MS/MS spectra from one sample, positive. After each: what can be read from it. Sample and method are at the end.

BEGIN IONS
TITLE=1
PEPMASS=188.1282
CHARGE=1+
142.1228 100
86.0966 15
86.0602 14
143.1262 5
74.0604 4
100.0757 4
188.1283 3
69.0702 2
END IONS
Precursor loses CH2O2 to 142.1228. Fragments: 142.1228 C8H16NO+, 86.0966 C5H12N+. [M+H]+ of C9H17NO3; probably 4-methyl-2-(2-oxopropylamino)pentanoic acid, CC(=O)CNC(CC(C)C)C(=O)O or a near isomer. Likely class: Carboxylic acids and derivatives. RT 0.4 min.
Chance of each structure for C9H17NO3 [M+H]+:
  4-methyl-2-(2-oxopropylamino)pentanoic acid, CC(=O)CNC(CC(C)C)C(=O)O (74%)
  CC(C)CC(NC(C)C=O)C(=O)O (6%)
  none of these (20%)

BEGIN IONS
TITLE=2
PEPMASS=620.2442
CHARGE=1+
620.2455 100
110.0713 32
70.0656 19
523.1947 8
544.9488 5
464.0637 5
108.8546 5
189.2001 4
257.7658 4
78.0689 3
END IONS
C25H39KN7O9+; most likely C25H39N7O9 as [M+K]+. No structure assigned. Likely class: Polypeptides. This ion alone may not settle the call. RT 0.5 min.

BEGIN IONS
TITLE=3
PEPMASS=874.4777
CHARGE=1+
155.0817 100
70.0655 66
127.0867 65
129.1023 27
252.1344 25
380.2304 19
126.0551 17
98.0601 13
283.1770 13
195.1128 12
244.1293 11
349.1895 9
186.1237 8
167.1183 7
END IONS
Main product ions: 155.0817 C7H11N2O2+, 127.0867 C6H11N2O+, 70.0655 C4H8N+. C40H64N11O11+; most likely C40H63N11O11 as [M+H]+. No structure assigned. RT 0.5 min.
Chance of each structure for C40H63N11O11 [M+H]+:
  NCCCCC(NC(=O)CNC(=O)C1CCCN1C(=O)C1CCCN1C(=O)C1CCCN1C(=O)C1CCCN1C(=O)CN)C(=O)N1CCCC1C(=O)NC(CCC(N)=O)C(=O)O (in silico) (14%)
  none of these (86%)

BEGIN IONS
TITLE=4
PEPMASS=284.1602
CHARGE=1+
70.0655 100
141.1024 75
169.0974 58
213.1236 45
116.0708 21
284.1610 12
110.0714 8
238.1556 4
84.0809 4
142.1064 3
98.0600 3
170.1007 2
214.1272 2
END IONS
[M+H]+ of C13H21N3O4; probably Ala-Pro-Pro, CC(N)C(=O)N1CCCC1C(=O)N1CCCC1C(=O)O or a near isomer. RT 0.5 min.
Chance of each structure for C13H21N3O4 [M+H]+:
  Ala-Pro-Pro, CC(N)C(=O)N1CCCC1C(=O)N1CCCC1C(=O)O (78%)
  none of these (22%)

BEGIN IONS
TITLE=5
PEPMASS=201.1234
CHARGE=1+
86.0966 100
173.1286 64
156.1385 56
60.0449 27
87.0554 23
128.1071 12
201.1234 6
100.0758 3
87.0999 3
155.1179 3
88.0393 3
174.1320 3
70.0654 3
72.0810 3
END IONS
Precursor loses CO to 173.1286. Assigned ions: 173.1286 C8H17N2O2+, 86.0966 C5H12N+. C9H17N2O3+; most likely C9H16N2O3 as [M+H]+. No structure assigned. Likely class: Carboxylic acids and derivatives. RT 0.5 min.
Chance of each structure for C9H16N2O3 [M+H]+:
  Cyclo-(Ile-Ser), CCC(C)C1NC(=O)C(CO)NC1=O (29%)
  CC(C)CC1N=C(O)C(CO)N=C1O (19%)
  none of these (52%)

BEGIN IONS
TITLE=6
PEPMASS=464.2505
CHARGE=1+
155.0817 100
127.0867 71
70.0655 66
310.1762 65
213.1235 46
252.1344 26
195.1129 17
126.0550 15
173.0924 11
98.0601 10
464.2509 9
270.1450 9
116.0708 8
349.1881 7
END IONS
Fragment formulas: 310.1762 C15H24N3O4+, 252.1344 C12H18N3O3+, 213.1235 C10H17N2O3+, 155.0817 C7H11N2O2+, 127.0867 C6H11N2O+, 70.0655 C4H8N+. [M+H]+ of C22H33N5O6; probably NCC(=O)N1CCCC1C(=O)N1CCCC1C(=O)N1CCCC1C(=O)N1CCCC1C(=O)O or a near isomer. Likely class: Polypeptides. RT 0.5 min.
Chance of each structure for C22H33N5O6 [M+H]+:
  NCC(=O)N1CCCC1C(=O)N1CCCC1C(=O)N1CCCC1C(=O)N1CCCC1C(=O)O (75%)
  none of these (25%)

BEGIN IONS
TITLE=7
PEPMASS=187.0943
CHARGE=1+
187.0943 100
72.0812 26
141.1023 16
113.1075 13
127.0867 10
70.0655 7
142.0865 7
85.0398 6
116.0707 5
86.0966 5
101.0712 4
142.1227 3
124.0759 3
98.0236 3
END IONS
Low-mass fragments fit 142.0865 C7H12NO2+, 141.1023 C7H13N2O+, 127.0867 C6H11N2O+, 113.1075 C6H13N2+, 70.0655 C4H8N+. Often a marker: 70.0655 (proline immonium); isomers are possible. No formula scored well. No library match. RT 0.6 min.

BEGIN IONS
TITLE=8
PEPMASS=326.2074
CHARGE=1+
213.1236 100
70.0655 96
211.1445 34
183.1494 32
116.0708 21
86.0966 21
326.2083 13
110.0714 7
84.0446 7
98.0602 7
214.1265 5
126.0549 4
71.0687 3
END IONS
Tentatively Ile-Pro-Pro, CCC(C)C(N)C(=O)N1CCCC1C(=O)N1CCCC1C(=O)O or a related isomer (C16H27N3O4, [M+H]+). Likely class: Polypeptides. RT 0.6 min.
Chance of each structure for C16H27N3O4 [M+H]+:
  Ile-Pro-Pro, CCC(C)C(N)C(=O)N1CCCC1C(=O)N1CCCC1C(=O)O (57%)
  Leu-Pro-Pro, CC(C)CC(N)C(=O)N1CCCC1C(=O)N1CCCC1C(=O)O (13%)
  none of these (30%)

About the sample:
Organism: Homo sapiens
Mass spectrometer: Q Exactive
Extract: 80% methanol
Material: saliva
Time: waking
Data set: SEED - Saliva Dataset
Repository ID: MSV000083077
